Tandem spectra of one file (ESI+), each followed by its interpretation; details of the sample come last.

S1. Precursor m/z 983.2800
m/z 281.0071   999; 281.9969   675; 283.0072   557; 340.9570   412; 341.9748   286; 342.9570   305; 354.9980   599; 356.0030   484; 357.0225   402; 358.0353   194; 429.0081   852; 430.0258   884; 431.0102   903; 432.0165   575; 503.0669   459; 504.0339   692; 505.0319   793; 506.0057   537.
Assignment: Reads as siloxane background ion. A better scan would help confirm this. RT 24.5 min.

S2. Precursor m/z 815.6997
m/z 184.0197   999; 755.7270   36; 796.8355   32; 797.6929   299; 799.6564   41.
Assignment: Best ion formula, uncertain: C47H96N2O6P+. RT 24.6 min.

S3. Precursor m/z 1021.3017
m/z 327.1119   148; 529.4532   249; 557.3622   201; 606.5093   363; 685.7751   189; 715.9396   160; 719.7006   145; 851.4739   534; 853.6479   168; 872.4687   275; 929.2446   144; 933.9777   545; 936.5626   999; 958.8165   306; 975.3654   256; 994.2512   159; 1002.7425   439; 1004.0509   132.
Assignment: Best ion formula, uncertain: C47H54N2NaO22+. Another ion of the same compound would help confirm this. RT 24.6 min.

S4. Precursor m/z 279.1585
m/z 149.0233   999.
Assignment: C16H23O4+; most likely C16H22O4 as [M+H]+. No structure assigned. RT 24.7 min.
Peaks:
  149.0233: C8H5O3+
Structure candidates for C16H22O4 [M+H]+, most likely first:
  Dibutyl phthalate, CCCCOC(=O)c1ccccc1C(=O)OCCCC, p=0.29
  Diisobutyl phthalate, CC(C)COC(=O)c1ccccc1C(=O)OCC(C)C, p=0.07
  Octyl hydrogen phthalate, CCCCCCCCOC(=O)c1ccccc1C(=O)O, p=0.07
  something else, p=0.57

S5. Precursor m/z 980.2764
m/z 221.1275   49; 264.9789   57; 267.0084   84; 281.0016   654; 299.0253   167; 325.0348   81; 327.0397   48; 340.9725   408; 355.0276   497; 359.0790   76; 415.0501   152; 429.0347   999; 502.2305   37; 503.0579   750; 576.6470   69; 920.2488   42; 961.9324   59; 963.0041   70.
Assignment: C45H51NNaO22+; most likely C45H51NO22 as [M+Na]+. No structure assigned. A better scan would help confirm this. RT 24.8 min.
Peaks:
  281.0016: C7H7NO11+•
  299.0253: C8H11O12+
  325.0348: C17H9O7+
  327.0397: C6H15O15+
  355.0276: C12H12NaO11+
  359.0790: C9H20NaO13+
  429.0347: C9H17O19+
  503.0579: C24H16NaO11+

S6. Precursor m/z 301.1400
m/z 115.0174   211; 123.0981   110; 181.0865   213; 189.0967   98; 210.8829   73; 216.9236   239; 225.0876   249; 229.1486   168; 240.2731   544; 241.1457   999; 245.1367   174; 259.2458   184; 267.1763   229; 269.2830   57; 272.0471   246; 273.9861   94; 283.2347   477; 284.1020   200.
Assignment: Best ion formula, uncertain: C16H22NaO4+. A better scan would help confirm this. RT 24.8 min.

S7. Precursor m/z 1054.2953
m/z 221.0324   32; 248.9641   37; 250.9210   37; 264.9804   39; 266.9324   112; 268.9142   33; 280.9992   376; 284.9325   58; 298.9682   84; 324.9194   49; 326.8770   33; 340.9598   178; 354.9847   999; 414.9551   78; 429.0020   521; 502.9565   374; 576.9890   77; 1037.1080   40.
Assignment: Reads as siloxane background ion. A better scan would help confirm this. RT 24.9 min.

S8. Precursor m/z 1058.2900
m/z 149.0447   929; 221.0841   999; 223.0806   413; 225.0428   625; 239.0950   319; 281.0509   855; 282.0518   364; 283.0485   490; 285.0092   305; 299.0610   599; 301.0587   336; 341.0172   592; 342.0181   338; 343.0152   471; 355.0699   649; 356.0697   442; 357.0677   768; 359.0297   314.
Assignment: Small ions: 149.0447 C5H9O5+. Formula: undetermined. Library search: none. RT 24.9 min.

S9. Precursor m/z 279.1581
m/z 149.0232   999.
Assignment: C16H23O4+; most likely C16H22O4 as [M+H]+. No structure assigned. RT 25.0 min.
Peaks:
  149.0232: C8H5O3+
Structure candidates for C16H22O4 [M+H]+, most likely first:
  Dibutyl phthalate, CCCCOC(=O)c1ccccc1C(=O)OCCCC, p=0.27
  Diisobutyl phthalate, CC(C)COC(=O)c1ccccc1C(=O)OCC(C)C, p=0.06
  Octyl hydrogen phthalate, CCCCCCCCOC(=O)c1ccccc1C(=O)O, p=0.05
  something else, p=0.62

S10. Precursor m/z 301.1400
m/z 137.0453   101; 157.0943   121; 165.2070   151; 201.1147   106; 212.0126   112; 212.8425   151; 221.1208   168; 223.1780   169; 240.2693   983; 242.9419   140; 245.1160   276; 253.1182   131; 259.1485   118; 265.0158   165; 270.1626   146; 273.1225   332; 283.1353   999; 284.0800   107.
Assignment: Best ion formula, uncertain: C16H22NaO4+. A better scan would help confirm this. RT 25.0 min.

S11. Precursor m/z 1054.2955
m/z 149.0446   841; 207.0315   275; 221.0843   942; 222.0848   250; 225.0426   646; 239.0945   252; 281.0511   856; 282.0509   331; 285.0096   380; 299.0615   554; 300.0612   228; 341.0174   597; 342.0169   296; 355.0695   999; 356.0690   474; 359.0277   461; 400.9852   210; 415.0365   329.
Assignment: Small ions: 149.0446 C5H9O5+. Formula: undetermined. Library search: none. RT 25.1 min.

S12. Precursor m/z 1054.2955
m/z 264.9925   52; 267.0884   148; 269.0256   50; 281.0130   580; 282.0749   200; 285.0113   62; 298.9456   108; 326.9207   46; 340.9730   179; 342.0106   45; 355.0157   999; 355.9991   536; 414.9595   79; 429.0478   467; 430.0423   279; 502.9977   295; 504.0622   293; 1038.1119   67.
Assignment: Reads as siloxane background ion. A better scan would help confirm this. RT 25.1 min.

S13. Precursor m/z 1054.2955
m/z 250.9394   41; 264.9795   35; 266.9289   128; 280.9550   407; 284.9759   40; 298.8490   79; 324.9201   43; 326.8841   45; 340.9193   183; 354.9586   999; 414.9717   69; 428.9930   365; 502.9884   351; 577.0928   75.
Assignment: Reads as siloxane background ion. A better scan would help confirm this. RT 25.1 min.

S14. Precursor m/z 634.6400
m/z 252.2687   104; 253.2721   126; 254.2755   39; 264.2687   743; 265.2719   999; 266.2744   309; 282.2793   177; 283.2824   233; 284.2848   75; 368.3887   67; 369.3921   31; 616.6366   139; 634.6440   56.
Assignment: Best ion formula, uncertain: C42H82NO2+. What was isolated is the M+2 isotope of that ion. RT 25.2 min.

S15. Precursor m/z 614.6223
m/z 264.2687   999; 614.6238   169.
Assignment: Likely the lipid Cer 42:1;O2 (C42H83NO3, [M+H-2H2O]+). RT 25.3 min.
Peaks:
  264.2687: C18H34N+
  614.6238: C42H80NO+ (precursor)

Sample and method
Sample origin: Homo sapiens
Instrument: LTQ Velos ETD
Clinical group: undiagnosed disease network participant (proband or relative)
Method: LC-MS/MS lipidomics positive mode
Material: blood plasma
Study: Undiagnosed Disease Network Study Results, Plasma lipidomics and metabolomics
